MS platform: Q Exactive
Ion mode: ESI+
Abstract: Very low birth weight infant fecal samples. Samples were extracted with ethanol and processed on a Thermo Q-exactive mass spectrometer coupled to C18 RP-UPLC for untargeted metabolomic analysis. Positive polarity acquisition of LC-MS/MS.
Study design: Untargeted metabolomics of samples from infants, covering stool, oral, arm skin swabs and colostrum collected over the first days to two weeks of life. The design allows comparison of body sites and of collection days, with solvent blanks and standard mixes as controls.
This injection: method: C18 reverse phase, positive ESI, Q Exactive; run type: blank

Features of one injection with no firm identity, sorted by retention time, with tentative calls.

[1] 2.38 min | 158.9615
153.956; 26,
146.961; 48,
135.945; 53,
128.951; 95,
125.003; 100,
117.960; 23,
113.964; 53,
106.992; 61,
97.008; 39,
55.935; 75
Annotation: Likely inorganic or metal-containing ion. Confidence 0.80.

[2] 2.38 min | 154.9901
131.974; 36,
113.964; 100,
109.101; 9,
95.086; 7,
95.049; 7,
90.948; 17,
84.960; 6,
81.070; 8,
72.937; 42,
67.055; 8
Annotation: Likely inorganic or metal-containing ion. Confidence 0.80.

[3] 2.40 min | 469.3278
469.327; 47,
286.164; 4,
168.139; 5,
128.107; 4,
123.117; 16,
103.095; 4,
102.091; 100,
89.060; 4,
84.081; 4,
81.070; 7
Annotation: Tentative composition C25H45N2O6+. Confidence 0.52.
Assigned peaks: 81.070 C6H9+; 84.081 C5H10N+; 102.091 C5H12NO+; 123.117 C9H15+; 128.107 C7H14NO+; 168.139 C10H18NO+; 286.164 C14H24NO5+ (loss of C11H21NO); 469.327 precursor

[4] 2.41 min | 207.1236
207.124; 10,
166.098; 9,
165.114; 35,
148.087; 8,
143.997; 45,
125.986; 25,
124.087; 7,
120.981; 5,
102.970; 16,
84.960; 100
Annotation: Tentative composition C10H15N4O+. This spectrum alone may not be enough to confirm it. Some main peaks are unassigned, so the spectrum may be mixed.

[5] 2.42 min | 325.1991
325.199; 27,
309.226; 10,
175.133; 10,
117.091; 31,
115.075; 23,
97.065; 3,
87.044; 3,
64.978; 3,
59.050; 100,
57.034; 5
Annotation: Small ions: 59.050 C3H7O+. Ranked ion formulas (unconfirmed): C18H29O5+ (79% of fragment height).

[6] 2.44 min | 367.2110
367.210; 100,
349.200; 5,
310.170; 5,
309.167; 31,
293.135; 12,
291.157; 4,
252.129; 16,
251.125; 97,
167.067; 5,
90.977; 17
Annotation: Ion C18H32NaO6+, likely [M+Na]+ of C18H32O6; structure open. Confidence 0.85.
Assigned peaks: 167.067 C7H12NaO3+; 251.125 C12H20NaO4+ (loss of C6H12O2); 291.157 C15H24NaO4+ (loss of C3H8O2); 293.135 C14H22NaO5+ (loss of C4H10O); 309.167 C15H26NaO5+ (loss of C3H6O); 349.200 C18H30NaO5+ (loss of H2O); 367.210 precursor

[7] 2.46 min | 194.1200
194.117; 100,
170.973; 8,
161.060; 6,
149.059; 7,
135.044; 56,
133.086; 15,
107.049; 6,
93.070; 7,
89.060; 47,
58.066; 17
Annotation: Ion C11H16NO2+, likely [M+H]+ of C11H15NO2; structure open. Confidence 0.85.
Assigned peaks: 58.066 C3H8N+ (loss of C8H8O2); 93.070 C7H9+ (loss of C4H7NO2); 107.049 C7H7O+ (loss of C4H9NO); 135.044 C8H7O2+ (loss of C3H9N); 149.059 C9H9O2+ (loss of C2H7N); 194.117 precursor

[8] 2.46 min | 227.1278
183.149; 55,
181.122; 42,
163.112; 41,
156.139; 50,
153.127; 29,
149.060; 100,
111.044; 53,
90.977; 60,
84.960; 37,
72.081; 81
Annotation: Ion formula C12H19O4+; adduct and structure open.

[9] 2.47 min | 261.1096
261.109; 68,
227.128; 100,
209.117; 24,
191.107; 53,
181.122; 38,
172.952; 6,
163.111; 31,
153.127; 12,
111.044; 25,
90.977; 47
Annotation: Ion C13H18NaO4+, likely [M+Na]+ of C13H18O4; structure open. This ion alone may not settle the call. Confidence 0.81.
Assigned peaks: 111.044 C6H7O2+ (loss of C7H11NaO2); 153.127 C10H17O+ (loss of C3HNaO3); 163.111 C11H15O+ (loss of C2H3NaO3); 181.122 C11H17O2+ (loss of C2HNaO2); 191.107 C12H15O2+ (loss of CH3NaO2); 209.117 C12H17O3+ (loss of CHNaO); 261.109 precursor

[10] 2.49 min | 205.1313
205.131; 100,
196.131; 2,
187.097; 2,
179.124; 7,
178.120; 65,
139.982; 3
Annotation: Ion formula C10H18N2NaO+; adduct and structure open. This scan alone may not settle the call. Confidence 0.93.
Assigned peaks: 178.120 C9H17NNaO+ (loss of HCN); 205.131 precursor

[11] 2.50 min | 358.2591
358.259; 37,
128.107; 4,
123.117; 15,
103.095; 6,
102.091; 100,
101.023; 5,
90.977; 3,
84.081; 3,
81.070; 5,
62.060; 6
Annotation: Tentative composition C19H36NO5+. Confidence 0.61.
Candidates for C19H35NO5 [M+H]+, with the chance of each: CCCCOC(=O)CCC(=O)OC1CC(C)(C)N(CCO)C(C)(C)C1 (in silico) 12%; none of these 88%
Assigned peaks: 62.060 C2H8NO+; 81.070 C6H9+; 101.023 C4H5O3+; 102.091 C5H12NO+; 123.117 C9H15+; 358.259 precursor

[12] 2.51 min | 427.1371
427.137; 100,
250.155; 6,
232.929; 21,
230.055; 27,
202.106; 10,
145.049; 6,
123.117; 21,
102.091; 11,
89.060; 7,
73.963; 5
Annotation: Ion C21H24NaO8+, likely [M+Na]+ of C21H24O8; structure open. Confidence 0.87.
Assigned peaks: 89.060 C4H9O2+; 123.117 C9H15+; 145.049 C6H9O4+; 230.055 C11H11NaO4+•; 250.155 C15H22O3+•; 427.137 precursor

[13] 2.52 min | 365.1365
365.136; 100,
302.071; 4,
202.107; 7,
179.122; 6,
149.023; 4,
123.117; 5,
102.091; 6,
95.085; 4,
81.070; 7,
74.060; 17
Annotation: Tentative composition C20H22NaO5+. This scan alone may not settle the call.

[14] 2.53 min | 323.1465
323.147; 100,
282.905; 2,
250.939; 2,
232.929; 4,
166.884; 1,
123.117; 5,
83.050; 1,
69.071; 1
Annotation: Tentative composition C15H24NaO6+. This scan alone may not settle the call.

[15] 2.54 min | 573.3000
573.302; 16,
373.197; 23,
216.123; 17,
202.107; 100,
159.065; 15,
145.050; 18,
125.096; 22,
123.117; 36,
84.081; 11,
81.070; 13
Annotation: Tentative composition C23H41N8O9+. This spectrum alone may not be enough to confirm it. Confidence 0.64.
Assigned peaks: 81.070 C6H9+; 84.081 C5H10N+; 123.117 C9H15+; 125.096 C8H13O+; 145.050 C6H9O4+; 159.065 C7H11O4+; 202.107 C9H16NO4+; 373.197 C17H29N2O7+; 573.302 precursor

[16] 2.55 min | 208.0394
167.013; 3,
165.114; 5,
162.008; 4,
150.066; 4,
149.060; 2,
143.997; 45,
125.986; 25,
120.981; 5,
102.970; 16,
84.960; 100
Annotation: Likely calcium adduct ion: CaC7H10N3O2+. Confidence 0.80.

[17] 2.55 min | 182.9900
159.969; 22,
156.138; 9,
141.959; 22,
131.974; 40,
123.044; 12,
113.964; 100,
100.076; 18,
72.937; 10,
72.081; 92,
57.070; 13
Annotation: Likely inorganic or metal-containing ion. This scan alone may not settle the call. Confidence 0.78.

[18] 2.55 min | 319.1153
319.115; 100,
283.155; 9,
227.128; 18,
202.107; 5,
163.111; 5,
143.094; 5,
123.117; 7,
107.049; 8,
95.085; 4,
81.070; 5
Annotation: Tentative composition C15H20NaO6+. This ion alone may not settle the call. Confidence 0.51.
Assigned peaks: 81.070 C6H9+; 95.085 C7H11+; 107.049 C7H7O+; 123.117 C9H15+ (loss of C6H5NaO6); 163.111 C11H15O+ (loss of C4H5NaO5); 227.128 C12H19O4+ (loss of C3HNaO2); 319.115 precursor

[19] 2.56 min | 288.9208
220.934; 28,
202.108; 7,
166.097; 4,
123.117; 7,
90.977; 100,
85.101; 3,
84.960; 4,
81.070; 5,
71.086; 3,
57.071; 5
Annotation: Likely inorganic or metal-containing ion. Confidence 0.80.

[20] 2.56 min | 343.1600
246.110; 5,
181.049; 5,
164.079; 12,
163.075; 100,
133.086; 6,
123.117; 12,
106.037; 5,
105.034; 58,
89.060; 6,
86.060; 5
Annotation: Small ions: 123.117 C9H15+, 89.060 C4H9O2+, 86.060 C4H8NO+.

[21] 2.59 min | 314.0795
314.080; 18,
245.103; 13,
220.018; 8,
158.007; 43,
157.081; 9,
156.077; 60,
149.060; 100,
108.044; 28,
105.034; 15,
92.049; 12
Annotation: Small ions: 92.049 C6H6N+.

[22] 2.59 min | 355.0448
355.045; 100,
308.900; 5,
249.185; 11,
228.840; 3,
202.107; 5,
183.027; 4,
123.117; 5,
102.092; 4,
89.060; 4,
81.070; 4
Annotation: Small ions: 123.117 C9H15+, 102.092 C5H12NO+, 89.060 C4H9O2+, 81.070 C6H9+. Possible markers: 89.060 (polyethylene glycol unit).

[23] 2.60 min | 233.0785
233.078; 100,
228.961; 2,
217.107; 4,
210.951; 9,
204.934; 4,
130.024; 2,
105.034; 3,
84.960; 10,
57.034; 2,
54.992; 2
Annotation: Tentative composition C11H14NaO4+.

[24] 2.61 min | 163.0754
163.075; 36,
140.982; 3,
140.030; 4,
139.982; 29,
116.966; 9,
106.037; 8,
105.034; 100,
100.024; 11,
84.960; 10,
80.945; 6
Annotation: Ion formula C10H11O2+; adduct and structure open. This scan alone may not settle the call. Confidence 0.98.
Candidates, with the chance of each: Benzoylacetone, CC(=O)CC(=O)c1ccccc1 as [M+H]+ 30%; 2-hydroxypropyl benzoate, CC(O)COC(=O)c1ccccc1 as [M+H-H2O]+ 4%; none of these 66%
Assigned peaks: 105.034 C7H5O+ (loss of C3H6O); 163.075 precursor

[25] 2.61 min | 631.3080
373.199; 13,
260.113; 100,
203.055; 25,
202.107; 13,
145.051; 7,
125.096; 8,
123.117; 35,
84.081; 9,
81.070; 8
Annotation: Tentative composition C32H48NaO11+. This ion alone may not settle the call. Some main peaks are unassigned, so the spectrum may be mixed.

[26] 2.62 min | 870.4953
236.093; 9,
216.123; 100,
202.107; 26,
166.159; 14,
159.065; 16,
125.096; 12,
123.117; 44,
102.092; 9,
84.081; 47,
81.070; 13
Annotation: Small ions: 166.159 C11H20N+, 123.117 C9H15+, 84.081 C5H10N+, 81.070 C6H9+. Possible markers: 84.081 (lysine or pipecolate immonium).

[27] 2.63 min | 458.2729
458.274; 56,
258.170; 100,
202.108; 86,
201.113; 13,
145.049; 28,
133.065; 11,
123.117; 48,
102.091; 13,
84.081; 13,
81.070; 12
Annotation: Small ions: 123.117 C9H15+, 84.081 C5H10N+, 81.070 C6H9+. Ranked ion formulas (unconfirmed): C23H40NO8+ (86% of fragment height).

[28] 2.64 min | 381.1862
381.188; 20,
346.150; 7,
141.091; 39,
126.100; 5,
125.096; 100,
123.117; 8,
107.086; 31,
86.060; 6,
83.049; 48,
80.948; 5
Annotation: Tentative composition C18H30NaO7+. This ion alone may not settle the call. Confidence 0.80.
Assigned peaks: 83.049 C5H7O+; 107.086 C8H11+; 123.117 C9H15+; 125.096 C8H13O+; 141.091 C8H13O2+; 381.188 precursor

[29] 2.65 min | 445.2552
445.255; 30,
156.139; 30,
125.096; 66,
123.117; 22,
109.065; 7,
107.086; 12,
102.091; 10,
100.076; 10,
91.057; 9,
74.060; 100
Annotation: Small ions: 123.117 C9H15+, 107.086 C8H11+, 74.060 C3H8NO+. Ranked ion formulas (unconfirmed): C21H37N2O8+ (79% of fragment height).

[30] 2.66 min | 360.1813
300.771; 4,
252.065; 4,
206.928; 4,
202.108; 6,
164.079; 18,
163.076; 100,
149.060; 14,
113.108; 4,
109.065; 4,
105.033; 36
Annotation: Tentatively Di(propylene glycol) dibenzoate, CC(COCC(C)OC(=O)c1ccccc1)OC(=O)c1ccccc1 (C20H22O5, [M+NH4]+). Confidence 0.60.
Candidates for C20H22O5 [M+NH4]+, with the chance of each: Di(propylene glycol) dibenzoate, CC(COCC(C)OC(=O)c1ccccc1)OC(=O)c1ccccc1 60%; 2-(2-benzoyloxypropoxy)propyl benzoate, CC(COC(=O)c1ccccc1)OCC(C)OC(=O)c1ccccc1 14%; 2-(1-benzoyloxypropan-2-yloxy)propyl benzoate, CC(COC(=O)c1ccccc1)OC(C)COC(=O)c1ccccc1 6%; 3-(3-benzoyloxypropoxy)propyl benzoate, O=C(OCCCOCCCOC(=O)c1ccccc1)c1ccccc1 4%; none of these 16%
Assigned peaks: 105.033 C7H5O+; 149.060 C9H9O2+; 163.076 C10H11O2+ (loss of C10H15NO3); 202.108 C9H16NO4+ (loss of C11H10O)

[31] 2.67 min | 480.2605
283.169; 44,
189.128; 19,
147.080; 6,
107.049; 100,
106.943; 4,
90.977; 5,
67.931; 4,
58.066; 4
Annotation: Tentatively OCC1OC(OC(CCCCc2ccc(O)cc2)CCc2ccc(O)cc2)C(O)C(O)C1O or a related isomer (C25H34O8, [M+NH4]+). Class: Diarylheptanoids. Confidence 0.69.
Candidates for C25H34O8 [M+NH4]+, with the chance of each: OCC1OC(OC(CCCCc2ccc(O)cc2)CCc2ccc(O)cc2)C(O)C(O)C1O 69%; OCC1OC(Oc2ccc(CCCCC(O)CCc3ccc(O)cc3)cc2)C(O)C(O)C1O 3%; none of these 28%
Assigned peaks: 107.049 C7H7O+; 147.080 C10H11O+; 189.128 C13H17O+; 283.169 C19H23O2+ (loss of C6H15NO6)

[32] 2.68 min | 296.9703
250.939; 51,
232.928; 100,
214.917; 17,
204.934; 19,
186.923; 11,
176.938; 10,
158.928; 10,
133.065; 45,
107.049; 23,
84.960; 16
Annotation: Likely inorganic or metal-containing ion. Confidence 0.80.

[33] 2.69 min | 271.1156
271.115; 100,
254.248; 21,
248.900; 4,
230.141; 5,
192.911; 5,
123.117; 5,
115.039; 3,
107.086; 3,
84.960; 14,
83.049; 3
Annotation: Ion formula C11H20NaO6+; adduct and structure open. This ion alone may not settle the call.

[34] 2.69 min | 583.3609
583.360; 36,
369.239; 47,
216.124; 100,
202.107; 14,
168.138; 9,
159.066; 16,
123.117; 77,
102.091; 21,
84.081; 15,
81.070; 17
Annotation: Small ions: 123.117 C9H15+, 84.081 C5H10N+, 81.070 C6H9+. Ranked ion formulas (unconfirmed): C30H51N2O9+ (85% of fragment height).
